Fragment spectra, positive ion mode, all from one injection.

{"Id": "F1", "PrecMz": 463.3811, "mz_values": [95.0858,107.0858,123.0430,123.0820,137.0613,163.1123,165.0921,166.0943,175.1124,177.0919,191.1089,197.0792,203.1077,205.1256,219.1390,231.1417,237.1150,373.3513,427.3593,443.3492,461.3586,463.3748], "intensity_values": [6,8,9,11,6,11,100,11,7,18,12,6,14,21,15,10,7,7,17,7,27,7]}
C29H51O4+; most likely C29H50O4 as [M+H]+. No structure assigned. Class: Prenol lipids. (p = 0.88). Eluted at 496 s.
Peaks: m/z 95.0858 C7H11+; m/z 107.0858 C8H11+; m/z 123.0820 C8H11O+; m/z 137.0613 C8H9O2+; m/z 163.1123 C11H15O+; m/z 165.0921 C10H13O2+; m/z 175.1124 C12H15O+; m/z 177.0919 C11H13O2+; m/z 191.1089 C12H15O2+; m/z 197.0792 C10H13O4+; m/z 203.1077 C13H15O2+; m/z 219.1390 C14H19O2+; m/z 237.1150 C13H17O4+; m/z 373.3513 C26H45O+ (loss of C3H6O3); m/z 427.3593 C29H47O2+ (loss of 2 H2O); m/z 463.3748 precursor
Candidates for C29H50O4 [M+H]+, with the chance of each: 0.20 CC1=C(C)C(=O)C(CCC(C)(O)CCCC(C)CCCC(C)CCCC(C)CO)=C(C)C1=O; 0.04 CC1=C(C)C2(OO)OC(C)(CCCC(C)CCCC(C)CCCC(C)C)CCC2=C(C)C1=O; 0.04 Cc1c(C)c2c(c(C)c1O)CCC(C)(CCCC(C)CCCC(C)(O)CCCC(C)(C)O)O2; 0.04 Cc1c(C)c2c(c(C)c1O)CC(OO)C(C)(CCCC(C)CCCC(C)CCCC(C)C)O2; 0.68 something else

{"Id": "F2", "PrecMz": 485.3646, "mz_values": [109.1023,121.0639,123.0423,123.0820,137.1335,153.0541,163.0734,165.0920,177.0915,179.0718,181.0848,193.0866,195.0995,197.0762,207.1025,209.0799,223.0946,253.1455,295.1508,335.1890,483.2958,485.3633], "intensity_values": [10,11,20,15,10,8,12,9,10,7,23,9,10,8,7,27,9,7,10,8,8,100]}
C29H50NaO4+; most likely C29H50O4 as [M+Na]+. No structure assigned. Class: Prenol lipids. Another ion of the same compound would help confirm this. (p = 0.86). Eluted at 495 s.
Peaks: m/z 109.1023 C8H13+; m/z 123.0820 C8H11O+; m/z 137.1335 C10H17+; m/z 163.0734 C8H12NaO2+; m/z 165.0920 C10H13O2+; m/z 177.0915 C11H13O2+; m/z 179.0718 C10H11O3+; m/z 193.0866 C11H13O3+; m/z 195.0995 C9H16NaO3+; m/z 207.1025 C12H15O3+; m/z 253.1455 C14H21O4+; m/z 485.3633 precursor

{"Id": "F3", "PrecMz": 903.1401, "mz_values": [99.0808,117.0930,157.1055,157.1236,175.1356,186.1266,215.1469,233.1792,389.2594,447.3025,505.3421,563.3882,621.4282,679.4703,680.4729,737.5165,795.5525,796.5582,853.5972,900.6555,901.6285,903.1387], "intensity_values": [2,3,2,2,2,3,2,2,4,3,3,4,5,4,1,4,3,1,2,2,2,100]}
By mass alone: 117.0930 C6H13O2+. Eluted at 604 s.

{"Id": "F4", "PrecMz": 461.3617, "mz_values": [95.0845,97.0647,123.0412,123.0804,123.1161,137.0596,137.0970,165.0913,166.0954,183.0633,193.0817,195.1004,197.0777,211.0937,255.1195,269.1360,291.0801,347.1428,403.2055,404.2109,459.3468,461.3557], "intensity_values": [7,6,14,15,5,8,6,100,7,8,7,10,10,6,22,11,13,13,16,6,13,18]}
[M+H]+ of C29H48O4; a weak lead is 13'-carboxy-alpha-tocopherol, Cc1c(C)c2c(c(C)c1O)CCC(C)(CCCC(C)CCCC(C)CCCC(C)C(=O)O)O2 or something close to it. (p = 0.67). Eluted at 517 s.
Peaks: m/z 95.0845 C7H11+; m/z 97.0647 C6H9O+; m/z 123.0804 C8H11O+; m/z 123.1161 C9H15+; m/z 137.0596 C8H9O2+; m/z 137.0970 C9H13O+; m/z 165.0913 C10H13O2+; m/z 195.1004 C11H15O3+
Candidates for C29H48O4 [M+H]+, with the chance of each: 0.67 13'-carboxy-alpha-tocopherol, Cc1c(C)c2c(c(C)c1O)CCC(C)(CCCC(C)CCCC(C)CCCC(C)C(=O)O)O2; 0.33 something else

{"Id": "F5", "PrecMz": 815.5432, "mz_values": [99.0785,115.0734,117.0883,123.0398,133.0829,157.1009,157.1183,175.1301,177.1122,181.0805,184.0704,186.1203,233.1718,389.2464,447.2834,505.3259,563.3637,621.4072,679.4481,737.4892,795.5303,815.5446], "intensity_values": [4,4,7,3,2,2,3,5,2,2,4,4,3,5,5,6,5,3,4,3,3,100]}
Precursor loses HF to 795.5303, C6H6 to 737.4892. Eluted at 570 s.

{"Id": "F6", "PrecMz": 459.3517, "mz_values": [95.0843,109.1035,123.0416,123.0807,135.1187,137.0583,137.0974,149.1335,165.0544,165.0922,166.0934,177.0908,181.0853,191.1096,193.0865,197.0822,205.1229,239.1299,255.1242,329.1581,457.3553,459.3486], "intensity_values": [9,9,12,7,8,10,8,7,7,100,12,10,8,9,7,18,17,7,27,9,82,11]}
The ion is C29H47O4+. This scan alone may not settle the call. (p = 0.92). Eluted at 484 s.
Peaks: m/z 95.0843 C7H11+; m/z 123.0807 C8H11O+; m/z 135.1187 C10H15+; m/z 137.0583 C8H9O2+; m/z 137.0974 C9H13O+; m/z 149.1335 C11H17+; m/z 165.0544 C9H9O3+; m/z 165.0922 C10H13O2+; m/z 177.0908 C11H13O2+; m/z 181.0853 C10H13O3+; m/z 193.0865 C11H13O3+; m/z 197.0822 C10H13O4+; m/z 205.1229 C13H17O2+; m/z 239.1299 C13H19O4+; m/z 459.3486 precursor

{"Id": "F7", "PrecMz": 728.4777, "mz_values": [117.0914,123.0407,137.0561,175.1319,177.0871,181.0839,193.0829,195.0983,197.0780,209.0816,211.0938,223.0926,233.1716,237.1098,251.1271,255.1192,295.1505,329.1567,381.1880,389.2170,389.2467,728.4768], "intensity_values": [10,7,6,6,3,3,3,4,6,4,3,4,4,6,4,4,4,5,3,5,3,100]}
Unassigned. Eluted at 523 s.

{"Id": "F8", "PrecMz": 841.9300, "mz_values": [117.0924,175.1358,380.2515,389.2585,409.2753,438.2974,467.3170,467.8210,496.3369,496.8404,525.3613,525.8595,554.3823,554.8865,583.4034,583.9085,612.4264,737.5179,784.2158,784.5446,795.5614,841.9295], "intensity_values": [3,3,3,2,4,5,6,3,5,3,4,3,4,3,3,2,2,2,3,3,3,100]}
Not annotated. Eluted at 664 s.

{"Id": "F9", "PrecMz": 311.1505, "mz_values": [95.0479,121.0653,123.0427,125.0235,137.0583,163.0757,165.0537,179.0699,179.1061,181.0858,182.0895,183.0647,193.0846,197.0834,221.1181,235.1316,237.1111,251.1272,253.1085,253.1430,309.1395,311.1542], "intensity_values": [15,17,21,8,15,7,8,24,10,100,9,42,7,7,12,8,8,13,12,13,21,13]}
Formula candidates: C16H23O6+ (91% of fragment height). If right, neutral C16H22O6, [M+H]+. Under C16H23O6+: fragments: 253.1430 C14H21O4+, 253.1085 C13H17O5+, 251.1272 C14H19O4+, 237.1111 C13H17O4+, 235.1316 C14H19O3+, 221.1181 C13H17O3+, 197.0834 C10H13O4+, 193.0846 C11H13O3+, 183.0647 C9H11O4+, 181.0858 C10H13O3+, 179.1061 C11H15O2+, 179.0699 C10H11O3+, 165.0537 C9H9O3+, 163.0757 C10H11O2+, 137.0583 C8H9O2+, 125.0235 C6H5O3+, 121.0653 C8H9O+, 95.0479 C6H7O+. Precursor loses C2H4O2 to 251.1272. Eluted at 646 s.

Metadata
Source: Mus musculus
MS platform: maXis
Preparation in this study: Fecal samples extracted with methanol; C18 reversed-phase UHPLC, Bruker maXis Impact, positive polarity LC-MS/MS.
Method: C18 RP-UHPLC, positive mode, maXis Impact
Material: feces
Extract: methanol
Dataset: SEED Mouse Fecal
Keywords: mouse, fecal, SEED
MassIVE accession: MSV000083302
